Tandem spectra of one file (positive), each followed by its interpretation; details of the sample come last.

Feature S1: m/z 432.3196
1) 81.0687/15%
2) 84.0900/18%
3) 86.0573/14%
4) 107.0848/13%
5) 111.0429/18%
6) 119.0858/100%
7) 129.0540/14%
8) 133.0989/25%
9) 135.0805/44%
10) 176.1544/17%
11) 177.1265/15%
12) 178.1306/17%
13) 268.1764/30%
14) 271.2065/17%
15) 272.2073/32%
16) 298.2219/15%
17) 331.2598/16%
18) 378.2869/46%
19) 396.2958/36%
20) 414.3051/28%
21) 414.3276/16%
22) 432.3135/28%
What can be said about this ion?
Composition C27H43O4+; not identified further. The selected precursor is its M+1 isotope peak.

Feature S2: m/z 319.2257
1) 43.0547/28% = C3H7+
2) 57.0699/22% = C4H9+
3) 67.0546/34% = C5H7+
4) 69.0697/32% = C5H9+
5) 79.0539/19% = C6H7+
6) 81.0692/21% = C6H9+
7) 87.0442/100% = C4H7O2+
8) 91.0539/30% = C7H7+
9) 93.0701/26% = C7H9+
10) 95.0848/17% = C7H11+
11) 97.0648/57% = C6H9O+
12) 105.0698/26% = C8H9+
13) 107.0859/26% = C8H11+
14) 109.1006/18% = C8H13+
15) 111.0794/25% = C7H11O+
16) 115.0384/31% = C5H7O3+
17) 117.0692/25% = C9H9+
18) 119.0854/59% = C9H11+
19) 133.1010/41% = C10H13+
20) 149.0956/39% = C10H13O+
21) 177.0898/19% = C11H13O2+
22) 189.1634/53% = C14H21+
What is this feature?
Ion C20H31O3+, likely [M+H]+ of C20H30O3; structure open. Confidence 0.73.

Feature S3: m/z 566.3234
1) 86.0961/23% = C5H12N+
2) 104.1069/3%
3) 146.9814/52% = C2H5NaO4P+
4) 361.2727/8% = C23H37O3+
5) 383.2552/19%
6) 507.2475/100% = C25H41NaO7P+ (loss of C3H9N)
7) 508.2502/12%
8) 566.3204/71% = precursor
Annotation?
Likely the lipid LPC 20:4 (C28H50NO7P, [M+Na]+). Confidence 0.85.

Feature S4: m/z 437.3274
1) 69.0701/31% = C5H9+
2) 83.0860/38% = C6H11+
3) 95.0853/22% = C7H11+
4) 109.0998/32%
5) 111.0792/42%
6) 125.0594/21% = C7H9O2+
7) 139.0749/44% = C8H11O2+
8) 139.1114/20% = C9H15O+
9) 151.1112/20% = C10H15O+
10) 157.0858/49% = C8H13O3+
11) 209.1548/25%
12) 261.2231/36%
13) 263.2371/58% = C18H31O+
14) 289.2140/29%
15) 303.2291/24%
16) 355.2970/34%
17) 365.2826/25% = C26H37O+ (loss of H8O4)
18) 373.3120/26%
19) 383.2949/38% = C26H39O2+ (loss of 3 H2O)
20) 401.3038/100% = C26H41O3+ (loss of 2 H2O)
21) 419.3124/24%
22) 437.3251/41% = precursor
What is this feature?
Tentative composition C26H45O5+. Confidence 0.56.

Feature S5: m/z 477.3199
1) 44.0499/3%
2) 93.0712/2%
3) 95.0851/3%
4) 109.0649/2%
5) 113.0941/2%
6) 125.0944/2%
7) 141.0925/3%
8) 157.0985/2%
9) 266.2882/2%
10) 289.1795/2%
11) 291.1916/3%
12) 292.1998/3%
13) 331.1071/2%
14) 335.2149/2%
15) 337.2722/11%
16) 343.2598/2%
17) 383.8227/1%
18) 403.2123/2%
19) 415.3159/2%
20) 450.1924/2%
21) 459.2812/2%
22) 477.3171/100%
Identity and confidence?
Fragments with one fitting formula: 109.0649 C7H9O+, 95.0851 C7H11+.

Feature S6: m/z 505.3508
1) 71.0861/1% = C5H11+
2) 87.0442/1% = C4H7O2+
3) 120.9642/2%
4) 135.0790/1%
5) 161.0914/1%
6) 205.1599/1%
7) 235.1261/1%
8) 319.2205/1%
9) 333.2008/1%
10) 336.2279/1%
11) 337.2118/1%
12) 337.2302/1%
13) 349.2161/1%
14) 377.2276/1%
15) 397.2849/1%
16) 425.3399/1%
17) 426.3334/1%
18) 469.3234/1%
19) 487.2807/1%
20) 487.3389/12% = C28H48NaO5+ (loss of H2O)
21) 488.3438/3%
22) 505.3490/100% = precursor
Identity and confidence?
Tentative composition C28H50NaO6+. Confidence 0.67.

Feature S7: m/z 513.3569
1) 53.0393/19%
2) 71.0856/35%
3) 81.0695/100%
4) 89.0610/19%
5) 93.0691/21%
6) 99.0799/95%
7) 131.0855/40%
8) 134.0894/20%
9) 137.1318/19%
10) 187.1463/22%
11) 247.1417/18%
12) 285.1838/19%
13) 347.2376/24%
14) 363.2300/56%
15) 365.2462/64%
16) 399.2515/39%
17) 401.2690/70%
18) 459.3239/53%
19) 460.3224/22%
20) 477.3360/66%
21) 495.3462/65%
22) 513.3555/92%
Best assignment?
Tentative formulas, best first: C32H49O5+ 0.81. If C32H49O5+: fragment formulas: 495.3462 C32H47O4+, 477.3360 C32H45O3+, 459.3239 C32H43O2+, 401.2690 C25H37O4+, 399.2515 C25H35O4+, 365.2462 C25H33O2+, 285.1838 C19H25O2+, 137.1318 C10H17+, 131.0855 C10H11+, 99.0799 C6H11O+, 93.0691 C7H9+, 81.0695 C6H9+, 71.0856 C5H11+, 53.0393 C4H5+. Neutral losses: 3 H2O to 459.3239.

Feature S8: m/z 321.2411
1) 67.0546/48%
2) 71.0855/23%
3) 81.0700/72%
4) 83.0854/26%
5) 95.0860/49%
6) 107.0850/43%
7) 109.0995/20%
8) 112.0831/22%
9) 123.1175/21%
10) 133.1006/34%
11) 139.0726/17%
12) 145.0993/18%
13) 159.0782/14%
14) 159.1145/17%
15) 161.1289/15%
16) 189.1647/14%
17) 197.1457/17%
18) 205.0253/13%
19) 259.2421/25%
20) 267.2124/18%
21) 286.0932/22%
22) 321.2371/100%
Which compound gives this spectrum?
Fragments with one fitting formula: 133.1006 C10H13+, 107.0850 C8H11+, 83.0854 C6H11+, 81.0700 C6H9+, 71.0855 C5H11+, 67.0546 C5H7+.

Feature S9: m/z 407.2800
1) 93.0691/12% = C7H9+
2) 95.0850/18% = C7H11+
3) 105.0697/12% = C8H9+
4) 119.0856/12% = C9H11+
5) 125.0594/30% = C7H9O2+
6) 143.0708/17% = C7H11O3+
7) 145.1017/16% = C11H13+
8) 147.0794/17% = C10H11O+
9) 149.0953/14% = C10H13O+
10) 161.0951/14% = C11H13O+
11) 189.1636/12% = C14H21+
12) 213.1640/32% = C16H21+
13) 229.1569/13%
14) 229.1947/14% = C17H25+
15) 231.1729/42%
16) 249.1850/100% = C16H25O2+
17) 271.1682/16%
18) 335.2383/21%
19) 343.2624/13% = C23H35O2+ (loss of CH2O2 + H2O)
20) 353.2467/52% = C24H33O2+ (loss of 3 H2O)
21) 371.2577/40% = C24H35O3+ (loss of 2 H2O)
22) 389.2680/66% = C24H37O4+ (loss of H2O)
Identity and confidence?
Ion C24H39O5+, likely [M+H]+ of C24H38O5; structure open. Confidence 0.73.

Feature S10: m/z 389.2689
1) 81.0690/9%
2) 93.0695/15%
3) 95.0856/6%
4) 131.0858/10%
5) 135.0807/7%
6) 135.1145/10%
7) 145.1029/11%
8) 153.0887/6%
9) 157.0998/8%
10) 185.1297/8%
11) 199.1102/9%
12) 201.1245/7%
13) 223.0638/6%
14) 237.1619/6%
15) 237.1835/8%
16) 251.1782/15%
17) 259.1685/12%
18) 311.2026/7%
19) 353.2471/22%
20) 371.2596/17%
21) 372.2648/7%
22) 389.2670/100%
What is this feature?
Composition C24H37O4+; not identified further.

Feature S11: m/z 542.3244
1) 86.0964/12% = C5H12N+
2) 104.1071/100% = C5H14NO+
3) 105.1101/2%
4) 146.9815/7% = C2H5NaO4P+
5) 337.2727/2%
6) 483.2479/88% = C23H41NaO7P+ (loss of C3H9N)
7) 484.2505/9%
8) 542.3207/50% = precursor
Which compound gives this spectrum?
Ion C26H50NNaO7P+, likely [M+Na]+ of C26H50NO7P; structure open. Likely class: Glycerophospholipids. Confidence 0.97.

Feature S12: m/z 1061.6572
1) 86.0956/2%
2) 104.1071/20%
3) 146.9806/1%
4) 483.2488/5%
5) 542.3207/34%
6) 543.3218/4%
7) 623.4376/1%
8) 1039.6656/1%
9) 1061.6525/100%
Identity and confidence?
Composition C52H100N2NaO14P2+; not identified further.

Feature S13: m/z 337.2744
1) 41.0390/11% = C3H5+
2) 55.0544/80% = C4H7+
3) 57.0341/32% = C3H5O+
4) 57.0704/12% = C4H9+
5) 67.0547/91% = C5H7+
6) 69.0698/100% = C5H9+
7) 79.0541/22% = C6H7+
8) 81.0697/86% = C6H9+
9) 83.0855/36% = C6H11+
10) 91.0537/21% = C7H7+
11) 93.0703/38% = C7H9+
12) 95.0858/78% = C7H11+
13) 97.1003/15% = C7H13+
14) 105.0703/20% = C8H9+
15) 107.0843/20%
16) 109.1011/37% = C8H13+
17) 119.0863/10% = C9H11+
18) 123.1161/19% = C9H15+
19) 133.1013/16% = C10H13+
20) 135.1152/16%
21) 263.2336/10%
22) 337.2726/78% = precursor
Which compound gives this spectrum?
A weak lead: MG 18:2, C21H38O4, [M+H-H2O]+. Confidence 0.70.

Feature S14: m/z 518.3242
1) 57.0702/3%
2) 86.0963/24% = C5H12N+
3) 104.1068/3%
4) 146.9815/74% = C2H5NaO4P+
5) 313.2731/31% = C19H37O3+
6) 314.2769/2%
7) 459.2478/100% = C21H41NaO7P+ (loss of C3H9N)
8) 460.2512/9%
9) 518.3210/62% = precursor
Annotation?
A weak lead: LPC 16:0, C24H50NO7P, [M+Na]+. Confidence 0.70.

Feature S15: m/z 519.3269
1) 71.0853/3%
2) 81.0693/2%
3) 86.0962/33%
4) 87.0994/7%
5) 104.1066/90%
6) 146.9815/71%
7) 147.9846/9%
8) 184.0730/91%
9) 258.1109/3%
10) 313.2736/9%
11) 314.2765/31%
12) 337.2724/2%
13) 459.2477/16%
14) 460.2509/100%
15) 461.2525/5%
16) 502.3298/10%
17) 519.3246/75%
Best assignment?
Neutral losses: C3H9N to 460.2509. Fragments with one fitting formula: 104.1066 C5H14NO+, 86.0962 C5H12N+. Often a marker: 104.1066 (choline); isomers are possible.

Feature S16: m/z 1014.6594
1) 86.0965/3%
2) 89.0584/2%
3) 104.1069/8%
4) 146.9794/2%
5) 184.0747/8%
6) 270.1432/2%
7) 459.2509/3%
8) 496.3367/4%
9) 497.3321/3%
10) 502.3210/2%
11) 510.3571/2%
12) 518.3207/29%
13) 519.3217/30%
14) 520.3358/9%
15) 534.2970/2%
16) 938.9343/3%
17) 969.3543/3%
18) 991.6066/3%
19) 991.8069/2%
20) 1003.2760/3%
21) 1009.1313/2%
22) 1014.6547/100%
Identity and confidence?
Fragments with one fitting formula: 104.1069 C5H14NO+, 86.0965 C5H12N+. Often a marker: 104.1069 (choline); isomers are possible.

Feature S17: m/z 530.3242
1) 46.0652/5% = C2H8N+
2) 86.0962/14% = C5H12N+
3) 89.0599/2%
4) 95.0852/2%
5) 104.1066/100% = C5H14NO+
6) 105.1112/2%
7) 109.0989/2%
8) 121.1000/2%
9) 124.9995/3%
10) 146.9821/3%
11) 325.2707/3%
12) 471.2481/75% = C22H41NaO7P+ (loss of C3H9N)
13) 472.2540/9%
14) 484.0286/3%
15) 530.3207/44% = precursor
What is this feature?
A weak lead: LPC 17:1, C25H50NO7P, [M+Na]+. Confidence 0.64.

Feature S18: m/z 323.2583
1) 41.0389/34% = C3H5+
2) 57.0702/42% = C4H9+
3) 67.0543/50% = C5H7+
4) 69.0701/50% = C5H9+
5) 81.0695/98% = C6H9+
6) 83.0853/40% = C6H11+
7) 93.0687/95%
8) 95.0852/100% = C7H11+
9) 97.1012/47% = C7H13+
10) 105.0693/28% = C8H9+
11) 107.0858/73% = C8H11+
12) 109.1013/78% = C8H13+
13) 119.0858/30% = C9H11+
14) 123.1173/22% = C9H15+
15) 133.1003/26% = C10H13+
16) 137.1322/24% = C10H17+
17) 149.1303/34%
18) 175.1458/27%
19) 207.1741/27% = C14H23O+
20) 221.1543/28%
21) 287.2378/32%
22) 305.2473/94% = C20H33O2+ (loss of H2O)
Identity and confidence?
Ion C20H35O3+, likely [M+H]+ of C20H34O3; structure open. Confidence 0.82.
Chance of each structure for C20H34O3 [M+H]+: 7-(5-heptyl-3,4-dimethylfuran-2-yl)heptanoic acid, CCCCCCCc1oc(CCCCCCC(=O)O)c(C)c1C, p=0.25; 9-(5-hexyl-3-methylfuran-2-yl)nonanoic acid, CCCCCCc1cc(C)c(CCCCCCCCC(=O)O)o1, p=0.07; CCCCCc1oc(CCCCCCCCC(=O)O)c(C)c1C, p=0.05; CCCCCCc1oc(CCCCCCCC(=O)O)c(C)c1C (in silico), p=0.03; none of these, p=0.60

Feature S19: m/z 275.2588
1) 43.0543/18% = C3H7+
2) 45.0341/100% = C2H5O+
3) 57.0701/43% = C4H9+
4) 71.0860/27% = C5H11+
5) 81.0698/4%
6) 85.1011/3%
7) 86.0947/3%
8) 89.0597/21%
9) 107.0863/2%
10) 113.9775/3%
11) 117.9577/2%
12) 119.0895/3%
13) 151.0207/2%
14) 187.1442/3%
15) 197.8928/2%
Which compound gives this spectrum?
Likely 2-(2-dodecoxyethoxy)ethanol, CCCCCCCCCCCCOCCOCCO or a close isomer (C16H34O3, [M+H]+). Likely class: Organooxygen compounds. Confidence 0.73.
Chance of each structure for C16H34O3 [M+H]+: 2-(2-dodecoxyethoxy)ethanol, CCCCCCCCCCCCOCCOCCO, p=0.73; none of these, p=0.27

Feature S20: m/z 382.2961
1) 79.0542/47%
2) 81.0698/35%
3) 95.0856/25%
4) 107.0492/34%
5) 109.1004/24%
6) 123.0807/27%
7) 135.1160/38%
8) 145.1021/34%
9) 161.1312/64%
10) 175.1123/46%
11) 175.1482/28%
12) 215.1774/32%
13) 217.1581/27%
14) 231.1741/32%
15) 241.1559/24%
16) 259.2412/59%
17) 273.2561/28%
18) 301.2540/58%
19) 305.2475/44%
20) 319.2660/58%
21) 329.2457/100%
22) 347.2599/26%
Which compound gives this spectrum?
Tentative composition C22H40NO4+.

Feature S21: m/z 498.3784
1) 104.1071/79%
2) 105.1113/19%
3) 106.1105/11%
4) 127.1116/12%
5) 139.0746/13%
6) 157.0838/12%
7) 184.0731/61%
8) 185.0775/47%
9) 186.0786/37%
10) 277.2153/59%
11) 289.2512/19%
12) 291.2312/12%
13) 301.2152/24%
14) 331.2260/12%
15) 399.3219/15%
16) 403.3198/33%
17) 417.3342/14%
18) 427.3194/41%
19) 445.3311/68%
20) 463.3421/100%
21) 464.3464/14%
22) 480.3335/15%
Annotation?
Tentative formulas, best first: C28H52NO6+ 0.18. Fragments with one fitting formula: 127.1116 C8H15O+, 104.1071 C5H14NO+. Often a marker: 104.1071 (choline); isomers are possible.

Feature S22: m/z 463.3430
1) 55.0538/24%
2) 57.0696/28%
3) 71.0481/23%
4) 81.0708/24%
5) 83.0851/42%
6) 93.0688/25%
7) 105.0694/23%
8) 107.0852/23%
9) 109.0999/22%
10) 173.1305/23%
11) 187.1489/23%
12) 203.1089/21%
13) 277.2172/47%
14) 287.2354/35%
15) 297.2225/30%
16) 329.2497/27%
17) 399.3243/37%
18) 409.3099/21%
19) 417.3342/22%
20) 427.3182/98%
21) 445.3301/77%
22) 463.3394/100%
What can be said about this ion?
Composition C28H47O5+; not identified further.

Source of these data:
Organism or sample type: Homo sapiens
Instrument: 6545 Q-TOF LC/MS
This injection: dose: 15 uL injection
Dataset: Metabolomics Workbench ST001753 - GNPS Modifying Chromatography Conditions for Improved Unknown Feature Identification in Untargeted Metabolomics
